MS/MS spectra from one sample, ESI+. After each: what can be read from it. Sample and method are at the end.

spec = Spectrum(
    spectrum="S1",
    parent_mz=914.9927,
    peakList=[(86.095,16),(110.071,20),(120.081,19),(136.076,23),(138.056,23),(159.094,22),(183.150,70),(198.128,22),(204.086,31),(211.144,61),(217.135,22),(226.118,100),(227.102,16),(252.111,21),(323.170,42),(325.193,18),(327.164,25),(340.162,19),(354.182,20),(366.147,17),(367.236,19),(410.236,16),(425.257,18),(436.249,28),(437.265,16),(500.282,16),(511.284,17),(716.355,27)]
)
Small ions: 138.056 C7H8NO2+, 120.081 C8H10N+. Eluted at 5.0 min.

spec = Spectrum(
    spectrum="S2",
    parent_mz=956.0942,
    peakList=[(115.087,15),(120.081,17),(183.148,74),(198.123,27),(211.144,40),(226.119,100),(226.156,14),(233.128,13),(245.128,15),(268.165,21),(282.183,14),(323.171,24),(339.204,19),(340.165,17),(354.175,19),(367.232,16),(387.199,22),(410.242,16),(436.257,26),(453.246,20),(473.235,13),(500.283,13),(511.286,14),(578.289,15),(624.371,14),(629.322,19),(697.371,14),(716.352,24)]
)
Small ions: 120.081 C8H10N+, 115.087 C5H11N2O+. Eluted at 5.0 min.

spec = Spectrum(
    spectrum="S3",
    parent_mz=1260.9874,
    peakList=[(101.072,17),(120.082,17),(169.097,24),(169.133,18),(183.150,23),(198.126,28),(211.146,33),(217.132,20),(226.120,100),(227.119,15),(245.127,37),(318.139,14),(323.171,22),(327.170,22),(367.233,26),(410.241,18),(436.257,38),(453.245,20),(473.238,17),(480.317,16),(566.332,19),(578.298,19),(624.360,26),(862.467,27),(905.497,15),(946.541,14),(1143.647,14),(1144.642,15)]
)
Small ions: 120.082 C8H10N+. Eluted at 5.1 min.

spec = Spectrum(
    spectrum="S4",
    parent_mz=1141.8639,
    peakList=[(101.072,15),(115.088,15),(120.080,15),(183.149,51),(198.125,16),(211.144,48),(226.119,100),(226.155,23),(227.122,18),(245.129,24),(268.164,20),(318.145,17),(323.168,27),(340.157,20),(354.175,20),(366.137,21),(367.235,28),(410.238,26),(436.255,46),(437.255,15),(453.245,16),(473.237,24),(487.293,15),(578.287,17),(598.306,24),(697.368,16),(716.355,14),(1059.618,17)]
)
Small ions: 120.080 C8H10N+, 115.088 C5H11N2O+. Eluted at 5.0 min.

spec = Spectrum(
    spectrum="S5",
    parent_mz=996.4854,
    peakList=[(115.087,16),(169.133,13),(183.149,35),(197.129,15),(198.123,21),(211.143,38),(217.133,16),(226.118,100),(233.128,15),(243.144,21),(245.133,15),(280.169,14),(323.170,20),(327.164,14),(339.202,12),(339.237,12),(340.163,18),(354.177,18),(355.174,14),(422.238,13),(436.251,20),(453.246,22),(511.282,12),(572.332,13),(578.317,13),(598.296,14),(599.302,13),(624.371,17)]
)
Small ions: 115.087 C5H11N2O+. Eluted at 5.3 min.

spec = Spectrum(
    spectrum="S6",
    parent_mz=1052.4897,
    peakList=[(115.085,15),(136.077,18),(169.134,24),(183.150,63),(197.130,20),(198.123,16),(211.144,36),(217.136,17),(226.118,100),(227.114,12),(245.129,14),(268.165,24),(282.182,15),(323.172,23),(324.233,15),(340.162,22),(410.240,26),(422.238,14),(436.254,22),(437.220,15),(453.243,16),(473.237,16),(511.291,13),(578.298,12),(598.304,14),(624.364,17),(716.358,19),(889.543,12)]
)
Small ions: 136.077 C8H10NO+. Eluted at 5.0 min.

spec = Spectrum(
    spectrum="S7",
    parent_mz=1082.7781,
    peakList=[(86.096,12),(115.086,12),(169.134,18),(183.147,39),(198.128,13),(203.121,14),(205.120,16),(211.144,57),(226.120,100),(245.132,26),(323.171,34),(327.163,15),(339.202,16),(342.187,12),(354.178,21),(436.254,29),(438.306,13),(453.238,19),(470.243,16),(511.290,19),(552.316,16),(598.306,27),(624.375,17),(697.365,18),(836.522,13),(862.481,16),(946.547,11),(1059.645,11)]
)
Small ions: 169.134 C9H17N2O+, 115.086 C5H11N2O+, 86.096 C5H12N+. Eluted at 5.3 min.

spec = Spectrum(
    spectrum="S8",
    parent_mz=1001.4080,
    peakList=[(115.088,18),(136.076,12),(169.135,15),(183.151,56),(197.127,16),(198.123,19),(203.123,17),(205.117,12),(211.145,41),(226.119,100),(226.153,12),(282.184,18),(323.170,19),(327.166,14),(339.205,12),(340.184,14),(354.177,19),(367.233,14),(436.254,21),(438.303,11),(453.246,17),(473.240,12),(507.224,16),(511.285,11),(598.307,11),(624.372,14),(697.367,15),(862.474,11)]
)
Small ions: 169.135 C9H17N2O+. Eluted at 5.1 min.

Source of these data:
Sample origin: Homo sapiens
MS platform: maXis
Study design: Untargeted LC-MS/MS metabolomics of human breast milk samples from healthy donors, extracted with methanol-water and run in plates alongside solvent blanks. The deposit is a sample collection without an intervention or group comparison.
Run details: method: positive ESI, C18 RP-UPLC, maXis Impact, 10 uL injection; material: breast milk; clinical group: healthy; extract: methanol-water (4:1)
